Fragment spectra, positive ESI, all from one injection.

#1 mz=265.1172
{219.1125 999 (C12H15N2O2+) / 202.0860 829 (C12H12NO2+) / 219.0538 554 / 237.0642 542 / 84.0807 354 (C5H10N+) / 209.0598 345 / 235.0753 280 / 191.0492 279 / 265.1175 151 (C13H17N2O4+ (precursor)) / 176.1069 147 (C11H14NO+) / 150.0549 141 (C8H8NO2+) / 173.0390 138 / 163.0278 135 / 247.0754 129}
Ion formula probably C13H17N2O4+. Confidence 0.87. RT = 1.6 min

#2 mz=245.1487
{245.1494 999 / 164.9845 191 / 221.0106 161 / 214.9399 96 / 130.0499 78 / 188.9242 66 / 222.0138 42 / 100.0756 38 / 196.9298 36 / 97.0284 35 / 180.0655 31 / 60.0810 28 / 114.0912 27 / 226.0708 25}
Ion formula probably C11H21N2O4+. A better scan would help confirm this. RT = 1.3 min

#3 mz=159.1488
{86.0964 999 (C5H12N+ (piece *CCCCCN)) / 142.1226 827 (C8H16NO+) / 159.1485 820 (C8H19N2O+ (precursor)) / 113.9637 524 / 127.0220 458 / 118.0167 330 / 131.9742 162 / 86.0600 152 (C4H8NO+ (piece *CNC(=O)CC)) / 72.9371 131 / 111.0090 79 / 58.0654 78 (C3H8N+) / 135.0227 71 / 57.0337 67 (C3H5O+) / 141.9584 65}
[M+H]+ of C8H18N2O, probably C3:0 Cadaverine, CCC(=O)NCCCCCN. Class: Carboxylic acids and derivatives. Confidence 0.80. RT = 1.6 min.
Candidates for C8H18N2O [M+H]+, with the chance of each: C3:0 Cadaverine, CCC(=O)NCCCCCN (0.80) | none of these (0.20)

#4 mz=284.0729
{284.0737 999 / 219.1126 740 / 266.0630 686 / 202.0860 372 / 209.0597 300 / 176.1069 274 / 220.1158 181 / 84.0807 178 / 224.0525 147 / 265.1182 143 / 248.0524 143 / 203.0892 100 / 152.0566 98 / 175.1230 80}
Reads as calcium adduct ion (CaC10H18N3O2S+). Confidence 0.54. RT = 0.8 min

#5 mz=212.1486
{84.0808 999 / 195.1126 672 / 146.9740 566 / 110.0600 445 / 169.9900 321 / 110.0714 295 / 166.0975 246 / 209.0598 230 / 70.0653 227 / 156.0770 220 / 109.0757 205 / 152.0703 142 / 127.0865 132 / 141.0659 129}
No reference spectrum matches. No confident formula. Small ions: 166.0975 C8H12N3O+, 127.0865 C6H11N2O+, 109.0757 C6H9N2+, 84.0808 C5H10N+, 70.0653 C4H8N+. Commonly read as 84.0808 (lysine or pipecolate immonium), 70.0653 (proline immonium), though other structures fit. RT = 0.7 min

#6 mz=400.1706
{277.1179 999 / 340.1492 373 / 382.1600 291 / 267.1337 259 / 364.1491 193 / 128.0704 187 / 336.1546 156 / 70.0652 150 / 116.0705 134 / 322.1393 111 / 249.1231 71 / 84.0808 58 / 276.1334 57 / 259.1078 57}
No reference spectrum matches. Formula candidates: C17H26N3O8+ (100% of fragment height). Small ions: 128.0704 C6H10NO2+, 116.0705 C5H10NO2+, 84.0808 C5H10N+, 70.0652 C4H8N+. Commonly read as 70.0652 (proline immonium), though other structures fit. RT = 2.1 min

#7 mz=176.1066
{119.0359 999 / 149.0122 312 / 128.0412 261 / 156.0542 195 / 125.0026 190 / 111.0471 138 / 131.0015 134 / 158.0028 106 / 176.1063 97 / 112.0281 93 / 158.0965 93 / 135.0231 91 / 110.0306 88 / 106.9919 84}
Ion formula probably C11H14NO+. The call may need more than this one scan. Some main peaks are unassigned, so the spectrum may be mixed. RT = 1.5 min

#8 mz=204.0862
{186.0759 999 (C8H12NO4+) / 130.0498 309 (C5H8NO3+) / 142.0498 296 (C6H8NO3+) / 84.0443 180 (C4H6NO+) / 114.0549 149 (C5H8NO2+) / 204.0869 111 (C8H14NO5+ (precursor)) / 140.0704 106 (C7H10NO2+) / 126.0549 76 (C6H8NO2+) / 140.1068 69 / 168.0654 66 (C8H10NO3+) / 158.1175 66 / 138.0548 61 (C7H8NO2+) / 144.0654 60 (C6H10NO3+) / 101.0596 36}
Likely formula C8H13NO5 ([M+H]+, ion C8H14NO5+). Class: Carboxylic acids and derivatives. Confidence 0.83. RT = 0.7 min

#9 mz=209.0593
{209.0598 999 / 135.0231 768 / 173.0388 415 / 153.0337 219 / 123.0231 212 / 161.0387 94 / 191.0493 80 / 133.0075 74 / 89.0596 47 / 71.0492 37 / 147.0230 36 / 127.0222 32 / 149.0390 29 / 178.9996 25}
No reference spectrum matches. Formula candidates: C14H9O2+ (82% of fragment height). Neutral losses: H2O to 191.0493, 2 H2O to 173.0388. Small ions: 89.0596 C4H9O2+. RT = 1.8 min

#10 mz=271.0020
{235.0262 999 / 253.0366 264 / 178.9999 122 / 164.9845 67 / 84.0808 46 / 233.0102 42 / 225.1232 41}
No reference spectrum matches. Formula candidates: C11H9Cl2N2O2+ (42% of fragment height). Neutral losses: HCl to 235.0262. RT = 1.6 min

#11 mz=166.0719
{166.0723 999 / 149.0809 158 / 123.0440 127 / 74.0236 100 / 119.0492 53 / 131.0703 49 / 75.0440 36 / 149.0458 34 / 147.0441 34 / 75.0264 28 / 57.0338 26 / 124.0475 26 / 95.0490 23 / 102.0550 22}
Ion formula probably C6H8N5O+. The call may need more than this one scan. RT = 1.0 min

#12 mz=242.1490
{157.0607 999 (C6H9N2O3+ (piece *C(O)(Cc1c[nH]cn1)C(=O)O)) / 111.0552 343 (C5H7N2O+) / 242.1497 123 (C11H20N3O3+ (precursor)) / 179.1178 84 (C10H15N2O+) / 86.0963 36}
[M+H]+ of C11H19N3O3, probably leuhistin, CC(C)CC(N)C(O)(Cc1c[nH]cn1)C(=O)O. Confidence 0.72. RT = 1.8 min.
Candidates for C11H19N3O3 [M+H]+, with the chance of each: leuhistin, CC(C)CC(N)C(O)(Cc1c[nH]cn1)C(=O)O (0.72) | none of these (0.28)

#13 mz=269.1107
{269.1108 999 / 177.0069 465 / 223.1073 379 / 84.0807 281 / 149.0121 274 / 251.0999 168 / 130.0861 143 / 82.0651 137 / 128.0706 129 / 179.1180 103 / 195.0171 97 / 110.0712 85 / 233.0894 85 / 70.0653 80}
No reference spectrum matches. No confident formula. Neutral losses: 2 H2O to 233.0894, CH2O2 to 223.1073. Small ions: 130.0861 C6H12NO2+, 128.0706 C6H10NO2+, 110.0712 C5H8N3+, 84.0807 C5H10N+, 82.0651 C5H8N+, 70.0653 C4H8N+. Commonly read as 110.0712 (histidine immonium), 84.0807 (lysine or pipecolate immonium), 70.0653 (proline immonium), though other structures fit. RT = 0.8 min

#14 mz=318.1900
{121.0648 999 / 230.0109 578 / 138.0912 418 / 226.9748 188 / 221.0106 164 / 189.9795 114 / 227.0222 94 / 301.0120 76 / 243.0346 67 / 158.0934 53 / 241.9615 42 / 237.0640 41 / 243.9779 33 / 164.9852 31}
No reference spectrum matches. No confident formula. Small ions: 138.0912 C8H12NO+, 121.0648 C8H9O+. RT = 1.0 min

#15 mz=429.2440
{429.2454 999 (C18H33N6O6+ (precursor)) / 384.2232 164 (C17H30N5O5+) / 175.1190 115 (C6H15N4O2+) / 70.0652 52 (C4H8N+) / 314.1826 45 (C13H24N5O4+) / 366.2137 45 (C17H28N5O4+) / 128.0707 40 (C6H10NO2+) / 84.0808 36 (C5H10N+) / 116.0705 35 (C5H10NO2+) / 411.2362 30 (C18H31N6O5+) / 156.0771 21 (C6H10N3O2+) / 300.1662 19 (C12H22N5O4+) / 412.2200 19 (C18H30N5O6+) / 110.0712 17 (C5H8N3+)}
Ion formula probably C18H33N6O6+. Confidence 0.78. RT = 0.7 min

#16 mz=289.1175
{84.0808 999 (C5H10N+) / 241.0820 728 / 160.0392 696 (C9H6NO2+) / 244.0962 389 (C14H14NO3+) / 130.0861 325 (C6H12NO2+) / 200.1063 324 (C13H14NO+) / 195.0762 300 (C9H11N2O3+) / 271.1287 227 / 70.0652 219 (C4H8N+) / 128.0707 215 (C6H10NO2+) / 116.0707 207 (C5H10NO2+) / 214.9356 172 / 289.1209 160 (C15H17N2O4+ (precursor)) / 225.1225 140}
Ion formula probably C15H17N2O4+. This ion alone may not settle the call. Confidence 0.86. RT = 2.0 min

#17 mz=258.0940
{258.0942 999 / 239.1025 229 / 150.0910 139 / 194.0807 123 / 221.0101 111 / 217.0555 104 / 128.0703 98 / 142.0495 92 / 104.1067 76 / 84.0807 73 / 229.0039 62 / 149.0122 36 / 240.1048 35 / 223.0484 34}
Ion formula probably C9H17NNaO6+. This ion alone may not settle the call. RT = 1.4 min

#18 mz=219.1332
{88.0756 999 (C4H10NO+) / 86.0964 334 (C5H12N+) / 81.0004 311 / 84.0807 216 (C5H10N+) / 202.0860 179 / 138.1277 176 / 219.1363 149 (C9H19N2O4+ (precursor)) / 150.0550 90 / 160.0602 88 (C6H10NO4+) / 93.0697 86 (C7H9+) / 176.1068 82 / 112.0756 72 (C6H10NO+) / 121.1011 62 / 149.0120 48}
Likely formula C9H18N2O4 ([M+H]+, ion C9H19N2O4+). Confidence 0.80. RT = 0.8 min

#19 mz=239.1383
{176.1069 999 (C11H14NO+) / 136.0757 621 (C8H10NO+) / 177.9922 383 / 175.1229 310 (C11H15N2+) / 239.1388 247 (C12H19N2O3+ (precursor)) / 84.0807 233 (C5H10N+) / 148.1120 190 (C10H14N+) / 164.9848 142 / 130.0862 100 (C6H12NO2+) / 163.9764 75 / 178.9951 69 / 149.9614 61 / 193.1330 56 (C11H17N2O+) / 89.0597 55}
Likely formula C12H18N2O3 ([M+H]+, ion C12H19N2O3+). Confidence 0.75. RT = 2.0 min.
Candidates for C12H18N2O3 [M+H]+, with the chance of each: 2-amino-6-(2-formyl-5-methylpyrrol-1-yl)hexanoic acid, Cc1ccc(C=O)n1CCCCC(N)C(=O)O (in silico) (0.09) | NC(CCCCNc1ccc(O)cc1)C(=O)O (in silico) (0.04) | none of these (0.87)

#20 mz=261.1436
{261.1444 999 (C11H21N2O5+ (precursor)) / 86.0964 146 (C5H12N+) / 215.1393 101 (C10H19N2O3+) / 84.0808 95 (C5H10N+) / 149.0121 38 / 202.9903 34 / 219.0541 29 / 233.0005 29 / 237.0639 28 / 148.0603 27 (C5H10NO4+) / 223.0494 26 / 131.0015 13 / 128.0707 12 (C6H10NO2+) / 163.0284 12}
Likely formula C11H20N2O5 ([M+H]+, ion C11H21N2O5+). Class: Carboxylic acids and derivatives. Confidence 0.76. RT = 1.7 min

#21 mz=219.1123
{202.0860 999 (C12H12NO2+) / 84.0808 903 (C5H10N+) / 149.0121 607 / 81.0004 400 / 177.0068 388 / 150.0550 381 (C8H8NO2+) / 176.1070 268 (C11H14NO+) / 131.0012 260 / 138.1276 196 / 219.1137 139 (C12H15N2O2+ (precursor)) / 167.0223 132 / 93.0698 115 (C7H9+) / 174.0913 111 (C11H12NO+) / 105.9630 110}
Ion formula probably C12H15N2O2+. Confidence 0.80. RT = 2.0 min

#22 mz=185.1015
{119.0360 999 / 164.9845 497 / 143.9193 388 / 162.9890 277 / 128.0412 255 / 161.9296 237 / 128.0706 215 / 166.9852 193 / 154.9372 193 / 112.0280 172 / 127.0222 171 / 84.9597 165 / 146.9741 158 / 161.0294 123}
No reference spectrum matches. No confident formula. Small ions: 128.0706 C6H10NO2+. RT = 1.5 min

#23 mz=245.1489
{245.1492 999 (C11H21N2O4+ (precursor)) / 130.0498 229 (C5H8NO3+) / 97.0284 161 (C5H5O2+) / 226.0707 82 / 180.0654 82 / 84.0443 54 (C4H6NO+) / 70.0652 33 (C4H8N+) / 100.0756 33 (C5H10NO+) / 116.0705 32 (C5H10NO2+) / 84.0808 30 (C5H10N+) / 142.0499 29 (C6H8NO3+) / 114.0548 27 (C5H8NO2+) / 131.0534 27 / 227.0739 26}
[M+H]+ of C11H20N2O4; a weak lead is hexanoylglutamine, CCCCCC(=O)NC(CCC(N)=O)C(=O)O or something close to it. Class: Carboxylic acids and derivatives. Confidence 0.58. RT = 0.7 min.
Candidates for C11H20N2O4 [M+H]+, with the chance of each: hexanoylglutamine, CCCCCC(=O)NC(CCC(N)=O)C(=O)O (0.44) | none of these (0.56)

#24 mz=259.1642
{259.1649 999 (C12H23N2O4+ (precursor)) / 213.1595 524 (C11H21N2O2+) / 214.1435 321 (C11H20NO3+) / 169.1698 120 (C10H21N2+) / 149.0121 87 / 184.9891 66 / 223.0484 62 / 221.0103 58 / 152.1434 39 (C10H18N+) / 168.1385 30 (C10H18NO+) / 166.9779 26 / 131.0014 25 / 167.0228 23 / 164.9848 18}
Likely formula C12H22N2O4 ([M+H]+, ion C12H23N2O4+). Class: Carboxylic acids and derivatives. Confidence 0.81. RT = 0.9 min.
Candidates for C12H22N2O4 [M+H]+, with the chance of each: NC(CCCCNC1(C(=O)O)CCCC1)C(=O)O (in silico) (0.11) | none of these (0.89)

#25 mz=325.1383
{233.0328 999 / 219.1126 943 (C12H15N2O2+) / 261.1230 740 (C14H17N2O3+) / 84.0807 519 (C5H10N+) / 244.0965 492 (C14H14NO3+) / 265.1184 374 (C13H17N2O4+) / 205.0384 341 / 202.0857 336 (C12H12NO2+) / 307.1284 263 (C15H19N2O5+) / 130.0860 210 (C6H12NO2+) / 251.0428 195 (C11H9NO6+•) / 223.0489 135 / 279.0749 127 / 192.0653 117 (C10H10NO3+)}
Likely formula C15H20N2O6 ([M+H]+, ion C15H21N2O6+). Class: Carboxylic acids and derivatives. Confidence 0.77. RT = 1.4 min.
Candidates for C15H20N2O6 [M+H]+, with the chance of each: NC(CCCCNC1=CC(=O)C(=O)C=C1CCC(=O)O)C(=O)O (0.14) | none of these (0.86)

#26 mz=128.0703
{82.0651 999 (C5H8N+) / 128.0705 575 (C6H10NO2+ (precursor)) / 84.0150 482 / 93.0202 316 / 55.0545 182 (C4H7+) / 75.0097 75 / 56.9650 65 / 100.0756 50 (C5H10NO+) / 81.0699 34 / 86.0600 34}
Ion formula probably C6H10NO2+. Confidence 0.89. RT = 1.6 min

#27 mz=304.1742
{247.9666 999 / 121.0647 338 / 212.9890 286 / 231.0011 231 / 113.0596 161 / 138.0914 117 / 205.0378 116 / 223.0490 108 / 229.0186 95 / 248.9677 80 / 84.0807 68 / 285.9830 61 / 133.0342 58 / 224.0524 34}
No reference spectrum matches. No confident formula. Small ions: 138.0914 C8H12NO+, 121.0647 C8H9O+, 113.0596 C6H9O2+, 84.0807 C5H10N+. RT = 0.8 min

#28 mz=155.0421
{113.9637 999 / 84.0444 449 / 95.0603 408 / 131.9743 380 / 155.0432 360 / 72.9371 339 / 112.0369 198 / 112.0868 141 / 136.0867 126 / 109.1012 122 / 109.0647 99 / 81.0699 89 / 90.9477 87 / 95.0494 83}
Ion formula probably C4H8N2NaO3+. Some main peaks are unassigned, so the spectrum may be mixed. RT = 0.9 min

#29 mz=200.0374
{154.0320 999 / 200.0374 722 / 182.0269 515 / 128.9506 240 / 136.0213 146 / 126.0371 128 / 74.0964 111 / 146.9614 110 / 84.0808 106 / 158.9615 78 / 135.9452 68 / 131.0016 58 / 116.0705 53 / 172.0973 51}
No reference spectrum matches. Formula candidates: C8H10NO3S+ (52% of fragment height). Top candidate: [M+H]+ of C8H9NO3S. Under C8H10NO3S+: main product ions: 182.0269 C8H8NO2S+, 154.0320 C7H8NOS+, 136.0213 C7H6NS+, 126.0371 C6H8NS+, 84.0808 C5H10N+. Neutral losses: H2O to 182.0269, CH2O2 to 154.0320, CH2O2 + H2O to 136.0213, C2H2O3 to 126.0371. RT = 2.1 min

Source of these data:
Organism: Panthera leo
MS platform: Q Exactive
Extract: 50% methanol
Material: feces
Method: LC-MS/MS, Q Exactive, DDA
Title: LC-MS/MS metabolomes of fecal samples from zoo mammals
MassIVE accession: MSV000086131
